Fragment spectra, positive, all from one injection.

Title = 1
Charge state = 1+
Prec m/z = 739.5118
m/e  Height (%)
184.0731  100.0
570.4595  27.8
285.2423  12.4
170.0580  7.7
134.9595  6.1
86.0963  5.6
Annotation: [M+H]+ of C41H72NO8P; a weak lead is CCC=CCC=CCC=CCC=CCC=CCCCC(=O)OC(COC(=O)CCCCCCCCCCCCC)COP(=O)(O)OCCN(C)C or something close to it. Class: Glycerophospholipids. The selected precursor is its M+1 isotope peak. Confidence 0.51. RT = 7.7 min CE 30.

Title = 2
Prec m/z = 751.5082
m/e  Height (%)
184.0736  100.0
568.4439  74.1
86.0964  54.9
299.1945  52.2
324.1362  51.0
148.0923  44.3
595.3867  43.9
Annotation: Ion formula probably C40H74NNaO8P+. Class: Glycerophospholipids. The selected precursor is its M+1 isotope peak. Confidence 0.86. RT = 8.0 min CE 30.

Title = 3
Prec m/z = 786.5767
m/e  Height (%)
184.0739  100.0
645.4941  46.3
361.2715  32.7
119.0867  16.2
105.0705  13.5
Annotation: Ion formula probably C42H81N3O8P+. Another ion of the same compound would help confirm this. Confidence 0.67. The spectrum may be mixed. RT = 7.9 min CE 30.
Peak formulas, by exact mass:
- 105.0705 C8H9+
- 184.0739 C5H15NO4P+
- 361.2715 C21H35N3O2+•
- 645.4941 C35H70N2O6P+

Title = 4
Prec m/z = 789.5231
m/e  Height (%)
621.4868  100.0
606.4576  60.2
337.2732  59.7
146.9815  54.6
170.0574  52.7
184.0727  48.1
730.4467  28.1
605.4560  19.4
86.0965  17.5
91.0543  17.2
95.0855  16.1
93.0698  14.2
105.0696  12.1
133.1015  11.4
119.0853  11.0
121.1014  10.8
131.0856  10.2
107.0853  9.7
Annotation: Low-mass fragments fit 131.0856 C10H11+, 121.1014 C9H13+, 119.0853 C9H11+, 107.0853 C8H11+, 105.0696 C8H9+, 95.0855 C7H11+, 93.0698 C7H9+, 91.0543 C7H7+, 86.0965 C5H12N+. Often a marker: 91.0543 (benzyl or tropylium); isomers are possible. No confident formula. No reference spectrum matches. RT = 8.4 min CE 30.

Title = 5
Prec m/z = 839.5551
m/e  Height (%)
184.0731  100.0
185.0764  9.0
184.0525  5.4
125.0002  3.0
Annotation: Ion formula probably C45H80N2O10P+. Another ion of the same compound would help confirm this. Confidence 0.66. The spectrum may be mixed. RT = 8.3 min CE 30.
Peak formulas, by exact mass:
- 184.0731 C5H15NO4P+

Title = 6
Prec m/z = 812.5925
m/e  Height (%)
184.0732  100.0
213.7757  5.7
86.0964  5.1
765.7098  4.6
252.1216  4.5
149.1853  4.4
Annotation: Ion formula probably C44H83N3O8P+. Another ion of the same compound would help confirm this. Confidence 0.53. RT = 8.6 min CE 30.
Peak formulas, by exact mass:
- 86.0964 C5H12N+
- 184.0732 C5H15NO4P+
- 252.1216 C13H18NO4+

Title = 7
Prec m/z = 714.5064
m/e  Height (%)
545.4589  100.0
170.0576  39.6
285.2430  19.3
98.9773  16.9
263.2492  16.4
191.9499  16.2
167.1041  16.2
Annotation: Ion formula probably C39H73NO8P+. Class: Glycerophospholipids. Confidence 0.75. RT = 8.3 min CE 30.
Peak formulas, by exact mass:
- 170.0576 C4H13NO4P+
- 545.4589 C38H59NO+•

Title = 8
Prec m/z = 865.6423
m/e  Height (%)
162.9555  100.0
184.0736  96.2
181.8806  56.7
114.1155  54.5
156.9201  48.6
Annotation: Ion formula probably C49H90N2O8P+. RT = 7.6 min CE 30.

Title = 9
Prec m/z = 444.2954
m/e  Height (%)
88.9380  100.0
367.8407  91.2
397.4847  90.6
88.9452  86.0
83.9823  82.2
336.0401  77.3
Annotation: Ion formula probably C23H42NO7+. A better scan would help confirm this. Much of the strong signal is not assigned to this ion. The spectrum may be mixed. RT = 7.7 min CE 30.

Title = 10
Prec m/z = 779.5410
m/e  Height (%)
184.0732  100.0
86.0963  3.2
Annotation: Probably PC 36:6, C44H76NO8P, as [M+H]+. The selected precursor is its M+1 isotope peak. Confidence 0.81. RT = 8.2 min CE 30.

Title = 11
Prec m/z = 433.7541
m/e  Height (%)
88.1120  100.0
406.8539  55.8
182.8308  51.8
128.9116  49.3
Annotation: Reads as inorganic or metal-containing ion. Confidence 0.65. The spectrum may be mixed. RT = 7.8 min CE 30.

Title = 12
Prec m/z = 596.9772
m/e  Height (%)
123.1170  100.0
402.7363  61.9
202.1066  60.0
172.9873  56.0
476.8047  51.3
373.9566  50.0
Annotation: Reads as inorganic or metal-containing ion. Confidence 0.65. The spectrum may be mixed. RT = 8.2 min CE 30.

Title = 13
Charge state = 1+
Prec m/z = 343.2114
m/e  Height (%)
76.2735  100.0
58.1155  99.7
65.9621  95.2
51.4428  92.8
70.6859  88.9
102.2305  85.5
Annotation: Ion formula probably C18H31O6+. Another ion of the same compound would help confirm this. Much of the strong signal is not assigned to this ion. RT = 8.2 min CE 30.

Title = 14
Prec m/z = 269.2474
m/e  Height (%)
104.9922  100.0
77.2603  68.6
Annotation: Ion formula C17H33O2+; adduct and structure open. A better scan would help confirm this. Much of the strong signal is not assigned to this ion. The spectrum may be mixed. RT = 7.5 min CE 30.

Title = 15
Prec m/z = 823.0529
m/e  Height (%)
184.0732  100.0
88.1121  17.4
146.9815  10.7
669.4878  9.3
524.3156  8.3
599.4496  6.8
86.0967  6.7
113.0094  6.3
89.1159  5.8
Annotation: Low-mass fragments fit 88.1121 C5H14N+, 86.0967 C5H12N+. No confident formula. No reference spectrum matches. The spectrum may be mixed. RT = 8.5 min CE 30.

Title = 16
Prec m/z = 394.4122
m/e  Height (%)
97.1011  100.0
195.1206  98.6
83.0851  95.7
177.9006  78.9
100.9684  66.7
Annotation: Ion formula probably C27H53O+. The selected precursor is its M+1 isotope peak. The spectrum may be mixed. RT = 8.3 min CE 30.

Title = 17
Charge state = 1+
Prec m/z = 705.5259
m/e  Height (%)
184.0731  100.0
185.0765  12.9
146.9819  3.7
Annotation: [M+H]+ of PC 30:1, C38H74NO8P. The selected precursor is its M+1 isotope peak. Confidence 0.93. RT = 8.3 min CE 30.

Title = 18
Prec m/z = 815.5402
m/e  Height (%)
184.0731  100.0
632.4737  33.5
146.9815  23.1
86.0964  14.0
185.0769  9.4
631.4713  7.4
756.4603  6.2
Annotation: Ion formula C45H78NNaO8P+; adduct and structure open. Class: Glycerophospholipids. The selected precursor is its M+1 isotope peak. Confidence 0.94. RT = 8.5 min CE 30.

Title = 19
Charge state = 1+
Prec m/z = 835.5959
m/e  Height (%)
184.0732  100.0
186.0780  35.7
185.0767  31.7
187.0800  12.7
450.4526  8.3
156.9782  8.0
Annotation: Ion formula probably C47H84N2O8P+. Another ion of the same compound would help confirm this. Confidence 0.83. RT = 8.4 min CE 30.
Peak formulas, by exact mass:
- 184.0732 C5H15NO4P+
- 186.0780 C11H10N2O+•

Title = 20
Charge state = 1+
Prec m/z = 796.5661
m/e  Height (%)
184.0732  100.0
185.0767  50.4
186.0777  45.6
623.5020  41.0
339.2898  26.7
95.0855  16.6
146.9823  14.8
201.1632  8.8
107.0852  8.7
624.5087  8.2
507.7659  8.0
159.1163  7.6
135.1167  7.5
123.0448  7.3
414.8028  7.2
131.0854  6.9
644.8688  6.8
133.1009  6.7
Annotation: Low-mass fragments fit 159.1163 C12H15+, 135.1167 C10H15+, 133.1009 C10H13+, 131.0854 C10H11+, 107.0852 C8H11+, 95.0855 C7H11+. No confident formula. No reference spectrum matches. The spectrum may be mixed. RT = 8.2 min CE 30.

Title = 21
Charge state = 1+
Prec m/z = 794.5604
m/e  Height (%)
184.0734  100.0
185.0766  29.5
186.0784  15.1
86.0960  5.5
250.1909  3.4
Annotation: Ion formula probably C45H79NO8P+. RT = 7.9 min CE 30.

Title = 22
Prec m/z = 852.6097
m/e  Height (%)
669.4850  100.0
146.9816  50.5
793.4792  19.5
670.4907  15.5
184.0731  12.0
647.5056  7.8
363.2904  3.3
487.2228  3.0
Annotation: A weak lead: PC 40:5;O, C48H86NO9P, [M+H]+. The call may need more than this one scan. Confidence 0.54. The spectrum may be mixed. RT = 8.6 min CE 30.
Peak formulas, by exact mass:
- 184.0731 C5H15NO4P+
- 669.4850 C38H70O7P+

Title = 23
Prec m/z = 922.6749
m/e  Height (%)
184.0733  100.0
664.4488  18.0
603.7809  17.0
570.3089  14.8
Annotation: A weak lead: PC 44:7;O, C52H90NO9P, [M+NH4]+. The selected precursor is its M+1 isotope peak. Confidence 0.67. RT = 8.1 min CE 30.

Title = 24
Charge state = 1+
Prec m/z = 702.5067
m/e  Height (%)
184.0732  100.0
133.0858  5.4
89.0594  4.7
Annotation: C38H73NO8P+; most likely C38H72NO8P as [M+H]+. No structure assigned. Class: Glycerophospholipids. Confidence 0.99. RT = 7.5 min CE 30.
Peak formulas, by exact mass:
- 184.0732 C5H15NO4P+

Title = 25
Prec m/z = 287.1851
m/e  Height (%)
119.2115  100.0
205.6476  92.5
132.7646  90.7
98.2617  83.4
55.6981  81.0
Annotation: Ion formula probably C15H27O5+. Another ion of the same compound would help confirm this. Much of the strong signal is not assigned to this ion. The spectrum may be mixed. RT = 8.0 min CE 30.

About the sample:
Source: Caenorhabditis elegans
MS platform: Thermo Orbitrap ID-X Tribrid
Study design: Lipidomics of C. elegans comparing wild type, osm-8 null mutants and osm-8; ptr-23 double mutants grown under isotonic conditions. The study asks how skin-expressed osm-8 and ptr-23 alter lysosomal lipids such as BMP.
Genotype: wild type
Method: positive mode lipidomics, C18
Time: day 1 adult
Medium: NGM plates with OP50, 51 mM NaCl
Material: whole worms (day 1 adults)
Project: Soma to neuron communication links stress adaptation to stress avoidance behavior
